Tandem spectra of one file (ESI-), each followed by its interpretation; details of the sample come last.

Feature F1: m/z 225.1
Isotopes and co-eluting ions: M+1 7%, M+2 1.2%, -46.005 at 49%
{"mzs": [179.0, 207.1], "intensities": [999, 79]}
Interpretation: Tentative composition C7H13O8-. Another ion of the same compound would help confirm this. Elutes at 1372 s. Energy setting: 35.

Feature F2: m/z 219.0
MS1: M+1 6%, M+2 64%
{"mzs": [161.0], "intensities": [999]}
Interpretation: Tentative composition C8H5Cl2O3-. This scan alone may not settle the call. Elutes at 1373 s. Energy setting: 35.

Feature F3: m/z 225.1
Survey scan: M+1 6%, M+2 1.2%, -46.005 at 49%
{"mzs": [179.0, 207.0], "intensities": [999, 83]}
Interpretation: Tentative composition C7H13O8-. Another ion of the same compound would help confirm this. Elutes at 1374 s. Energy setting: 35.

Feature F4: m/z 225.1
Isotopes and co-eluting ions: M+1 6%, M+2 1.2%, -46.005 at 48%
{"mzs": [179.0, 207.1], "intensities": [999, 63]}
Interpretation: Tentative composition C7H13O8-. Another ion of the same compound would help confirm this. Elutes at 1379 s. Energy setting: 35.

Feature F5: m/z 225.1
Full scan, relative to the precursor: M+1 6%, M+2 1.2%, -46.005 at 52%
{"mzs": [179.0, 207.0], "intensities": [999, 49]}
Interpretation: Tentative composition C7H13O8-. Another ion of the same compound would help confirm this. Elutes at 1381 s. Energy setting: 35.

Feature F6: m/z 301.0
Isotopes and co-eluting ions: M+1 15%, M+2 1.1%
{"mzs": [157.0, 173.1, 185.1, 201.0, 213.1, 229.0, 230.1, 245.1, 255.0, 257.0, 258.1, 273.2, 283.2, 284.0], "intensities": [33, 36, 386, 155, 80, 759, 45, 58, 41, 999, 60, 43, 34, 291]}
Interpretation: Tentative composition C14H5O8-. This scan alone may not settle the call. Elutes at 1382 s. Energy setting: 35.

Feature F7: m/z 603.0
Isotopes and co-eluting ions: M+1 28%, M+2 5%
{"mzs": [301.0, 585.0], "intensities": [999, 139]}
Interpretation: Tentative composition C28H11O16-. Another ion of the same compound would help confirm this. Elutes at 1382 s. Energy setting: 35.

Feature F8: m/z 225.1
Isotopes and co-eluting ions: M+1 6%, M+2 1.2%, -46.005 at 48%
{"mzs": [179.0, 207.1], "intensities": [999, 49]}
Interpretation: Tentative composition C7H13O8-. Elutes at 1383 s. Energy setting: 35.

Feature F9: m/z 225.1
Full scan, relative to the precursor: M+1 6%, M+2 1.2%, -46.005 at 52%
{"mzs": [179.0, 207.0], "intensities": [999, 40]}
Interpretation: Tentative composition C7H13O8-. Elutes at 1384 s. Energy setting: 35.

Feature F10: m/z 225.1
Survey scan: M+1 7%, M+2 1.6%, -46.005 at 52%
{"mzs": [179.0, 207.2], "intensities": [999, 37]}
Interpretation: Tentative composition C7H13O8-. This scan alone may not settle the call. Elutes at 1386 s. Energy setting: 35.

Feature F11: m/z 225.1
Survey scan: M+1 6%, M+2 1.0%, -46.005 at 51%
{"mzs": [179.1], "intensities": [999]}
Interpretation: Tentative composition C7H13O8-. This scan alone may not settle the call. Elutes at 1388 s. Energy setting: 35.

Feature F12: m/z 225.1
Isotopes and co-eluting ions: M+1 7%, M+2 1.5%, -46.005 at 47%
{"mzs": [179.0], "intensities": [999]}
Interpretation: Tentative composition C7H13O8-. This scan alone may not settle the call. Elutes at 1389 s. Energy setting: 35.

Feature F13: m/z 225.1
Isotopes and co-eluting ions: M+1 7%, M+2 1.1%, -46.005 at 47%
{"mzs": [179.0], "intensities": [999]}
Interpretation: Tentative composition C7H13O8-. This scan alone may not settle the call. Elutes at 1391 s. Energy setting: 35.

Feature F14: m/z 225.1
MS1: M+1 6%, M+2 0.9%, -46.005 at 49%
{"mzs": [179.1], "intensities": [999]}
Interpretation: Tentative composition C7H13O8-. Confidence 0.89. Elutes at 1394 s. Energy setting: 35.

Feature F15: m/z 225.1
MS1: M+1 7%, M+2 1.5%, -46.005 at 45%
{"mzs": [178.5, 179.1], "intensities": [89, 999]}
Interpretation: Tentative composition C7H13O8-. This scan alone may not settle the call. Elutes at 1396 s. Energy setting: 35.

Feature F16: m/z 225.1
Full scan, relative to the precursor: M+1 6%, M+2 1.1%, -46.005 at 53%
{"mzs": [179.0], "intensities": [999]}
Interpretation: Tentative composition C7H13O8-. This scan alone may not settle the call. Elutes at 1397 s. Energy setting: 35.

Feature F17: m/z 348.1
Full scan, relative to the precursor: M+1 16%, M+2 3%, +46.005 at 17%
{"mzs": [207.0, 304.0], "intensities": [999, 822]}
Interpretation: [M-H]- of C16H19N3O4S; a weak lead is Ampicillin, CC1(C)SC2C(NC(=O)C(N)c3ccccc3)C(=O)N2C1C(=O)O or something close to it. This scan alone may not settle the call. Confidence 0.68. Elutes at 1398 s. Energy setting: 35.
Ranked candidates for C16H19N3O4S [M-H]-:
Ampicillin, CC1(C)SC2C(NC(=O)C(N)c3ccccc3)C(=O)N2C1C(=O)O: 68%
Penicillin T, CC1(C)SC2C(NC(=O)Cc3ccc(N)cc3)C(=O)N2C1C(=O)O: 3%
other: 29%

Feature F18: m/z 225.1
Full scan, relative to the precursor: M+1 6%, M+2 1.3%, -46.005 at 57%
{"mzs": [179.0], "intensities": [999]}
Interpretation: Tentative composition C7H13O8-. Elutes at 1399 s. Energy setting: 35.

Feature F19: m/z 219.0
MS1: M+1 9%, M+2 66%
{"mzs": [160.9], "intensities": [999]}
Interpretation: Ion formula C8H5Cl2O3-; adduct and structure open. This scan alone may not settle the call. Elutes at 1400 s. Energy setting: 35.

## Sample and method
Listed for the study as a whole: Jatropha curcas, blank sample
Mass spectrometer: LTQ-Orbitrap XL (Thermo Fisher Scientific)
This injection: tissue: fruit; isolate: KDRI2022_SE15_JC0002; organism: Jatropha curcas; dev stage: stage 2
Project: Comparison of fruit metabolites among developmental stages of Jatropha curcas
